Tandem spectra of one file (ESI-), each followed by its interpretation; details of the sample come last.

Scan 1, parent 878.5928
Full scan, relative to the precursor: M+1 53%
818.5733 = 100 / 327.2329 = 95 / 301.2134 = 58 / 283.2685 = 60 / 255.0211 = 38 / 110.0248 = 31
The ion is C49H85NO10P-. Retention 19.2 min. Energy setting: 25.

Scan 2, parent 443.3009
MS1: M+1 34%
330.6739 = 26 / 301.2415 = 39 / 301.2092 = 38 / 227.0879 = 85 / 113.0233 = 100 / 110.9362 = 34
Ion formula probably C24H43O7-. A better scan would help confirm this. Retention 19.2 min. Energy setting: 25.

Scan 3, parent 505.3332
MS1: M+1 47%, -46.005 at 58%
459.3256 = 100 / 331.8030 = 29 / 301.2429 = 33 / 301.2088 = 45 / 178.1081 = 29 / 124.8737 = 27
Ion formula probably C33H45O4-. A better scan would help confirm this. Much of the strong signal is not assigned to this ion. Retention 19.2 min. Energy setting: 25.

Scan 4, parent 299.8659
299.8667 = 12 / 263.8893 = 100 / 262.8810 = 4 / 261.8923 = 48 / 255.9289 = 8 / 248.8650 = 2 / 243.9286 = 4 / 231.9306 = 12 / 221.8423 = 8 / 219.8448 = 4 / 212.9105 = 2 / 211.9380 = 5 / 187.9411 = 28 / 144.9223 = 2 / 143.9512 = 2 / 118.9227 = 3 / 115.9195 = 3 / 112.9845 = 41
Likely inorganic or metal-containing ion. Retention 19.2 min. Energy setting: 25.

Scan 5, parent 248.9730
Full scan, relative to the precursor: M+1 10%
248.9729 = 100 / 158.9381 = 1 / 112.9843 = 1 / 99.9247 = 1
Likely inorganic or metal-containing ion. A better scan would help confirm this. Retention 19.2 min. Energy setting: 25.

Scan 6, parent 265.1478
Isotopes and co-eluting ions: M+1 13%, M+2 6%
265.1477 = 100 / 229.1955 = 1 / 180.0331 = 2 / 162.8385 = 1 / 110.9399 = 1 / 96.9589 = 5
Ion formula probably C12H25O4S-. Retention 19.2 min. Energy setting: 25.

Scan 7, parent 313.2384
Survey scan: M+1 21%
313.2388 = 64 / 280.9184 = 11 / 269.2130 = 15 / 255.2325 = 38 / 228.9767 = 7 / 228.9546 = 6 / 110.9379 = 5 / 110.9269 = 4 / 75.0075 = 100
Likely formula C18H34O4 ([M-H]-, ion C18H33O4-). Retention 19.2 min. Energy setting: 25.

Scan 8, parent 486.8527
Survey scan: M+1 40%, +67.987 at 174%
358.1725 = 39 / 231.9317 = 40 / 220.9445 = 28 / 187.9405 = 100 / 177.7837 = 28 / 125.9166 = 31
Likely inorganic or metal-containing ion. Retention 19.2 min. Energy setting: 25.

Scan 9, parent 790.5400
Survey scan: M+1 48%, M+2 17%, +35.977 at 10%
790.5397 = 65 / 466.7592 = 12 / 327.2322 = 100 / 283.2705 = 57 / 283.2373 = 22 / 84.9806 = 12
The ion is C45H77NO8P-. A better scan would help confirm this. Retention 19.2 min. Energy setting: 25.

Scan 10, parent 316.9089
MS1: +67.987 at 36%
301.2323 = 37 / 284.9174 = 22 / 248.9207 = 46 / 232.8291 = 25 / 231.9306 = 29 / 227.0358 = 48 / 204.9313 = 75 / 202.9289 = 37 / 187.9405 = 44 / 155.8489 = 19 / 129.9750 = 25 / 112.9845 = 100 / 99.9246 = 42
Likely inorganic or metal-containing ion. Retention 19.2 min. Energy setting: 25.

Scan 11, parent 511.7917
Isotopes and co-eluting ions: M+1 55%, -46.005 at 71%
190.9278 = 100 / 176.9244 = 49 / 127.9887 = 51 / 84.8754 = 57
Likely inorganic or metal-containing ion. Retention 19.3 min. Energy setting: 25.

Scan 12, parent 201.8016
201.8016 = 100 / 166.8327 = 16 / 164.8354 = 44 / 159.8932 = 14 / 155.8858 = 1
Likely inorganic or metal-containing ion. Retention 19.3 min. Energy setting: 25.

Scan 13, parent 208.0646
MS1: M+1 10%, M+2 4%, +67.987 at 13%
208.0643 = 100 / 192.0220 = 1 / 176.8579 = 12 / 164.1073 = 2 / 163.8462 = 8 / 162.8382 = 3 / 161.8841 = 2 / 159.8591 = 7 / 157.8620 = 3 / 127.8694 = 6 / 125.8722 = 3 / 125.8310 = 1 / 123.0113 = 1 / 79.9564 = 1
Likely inorganic or metal-containing ion. Retention 19.3 min. Energy setting: 25.

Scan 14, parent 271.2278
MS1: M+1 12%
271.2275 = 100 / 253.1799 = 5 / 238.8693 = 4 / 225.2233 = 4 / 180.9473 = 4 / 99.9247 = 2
Ion formula probably C16H31O3-. Retention 19.3 min. Energy setting: 25.

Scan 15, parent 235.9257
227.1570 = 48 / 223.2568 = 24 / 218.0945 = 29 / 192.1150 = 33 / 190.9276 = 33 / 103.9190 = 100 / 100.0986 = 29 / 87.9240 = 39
Likely inorganic or metal-containing ion. A better scan would help confirm this. The spectrum may be mixed. Retention 19.3 min. Energy setting: 25.

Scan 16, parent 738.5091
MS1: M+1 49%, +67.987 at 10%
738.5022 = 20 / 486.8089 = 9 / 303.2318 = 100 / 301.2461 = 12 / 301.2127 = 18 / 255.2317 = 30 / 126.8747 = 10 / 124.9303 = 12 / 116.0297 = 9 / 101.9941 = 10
Likely formula C41H74NO8P ([M-H]-, ion C41H73NO8P-). Class: Glycerophospholipids. A better scan would help confirm this. Retention 19.3 min. Energy setting: 25.
Peak assignments: 303.2318 = C20H31O2- | 738.5022 = C41H73NO8P- precursor

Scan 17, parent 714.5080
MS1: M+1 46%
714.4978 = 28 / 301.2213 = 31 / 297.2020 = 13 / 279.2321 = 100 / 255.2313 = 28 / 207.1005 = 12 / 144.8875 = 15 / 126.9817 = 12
The ion is C39H73NO8P-. A better scan would help confirm this. Retention 19.3 min. Energy setting: 25.

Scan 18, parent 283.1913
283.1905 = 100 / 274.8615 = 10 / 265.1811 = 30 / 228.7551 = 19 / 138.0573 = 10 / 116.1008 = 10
Ion formula probably C16H27O4-. The spectrum may be mixed. Retention 19.3 min. Energy setting: 25.

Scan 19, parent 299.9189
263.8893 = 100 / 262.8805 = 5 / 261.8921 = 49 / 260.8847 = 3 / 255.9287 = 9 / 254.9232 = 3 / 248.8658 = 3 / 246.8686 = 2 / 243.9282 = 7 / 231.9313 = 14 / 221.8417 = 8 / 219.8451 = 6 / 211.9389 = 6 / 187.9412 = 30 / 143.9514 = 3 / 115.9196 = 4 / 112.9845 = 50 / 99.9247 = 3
Likely inorganic or metal-containing ion. The spectrum may be mixed. Retention 19.3 min. Energy setting: 25.

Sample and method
Acquired on: Thermo Q Exactive Plus Orbitrap
Method: negative mode, reversed phase C18
Run type: pooled QC
Sample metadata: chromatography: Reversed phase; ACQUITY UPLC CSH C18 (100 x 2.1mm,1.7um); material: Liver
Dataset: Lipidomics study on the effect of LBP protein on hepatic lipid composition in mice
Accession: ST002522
